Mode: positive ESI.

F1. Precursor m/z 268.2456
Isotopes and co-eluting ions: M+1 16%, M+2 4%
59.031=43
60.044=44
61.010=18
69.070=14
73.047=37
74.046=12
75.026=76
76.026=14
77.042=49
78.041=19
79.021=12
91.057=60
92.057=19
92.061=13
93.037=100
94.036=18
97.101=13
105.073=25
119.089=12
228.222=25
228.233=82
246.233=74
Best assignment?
By mass alone: 60.044 C2H6NO+. Formula: undetermined. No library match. RT = 9.4 min CE 35.

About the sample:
Organism: Homo sapiens
Instrument: Thermo Orbitrap Fusion Lumos Tribrid
Run details: method: reversed-phase positive mode; material: pre-infusion CD19 CAR-T cells; clinical group: leukemia; sample source: CAR-T cells; outcome: Long term responders
Study: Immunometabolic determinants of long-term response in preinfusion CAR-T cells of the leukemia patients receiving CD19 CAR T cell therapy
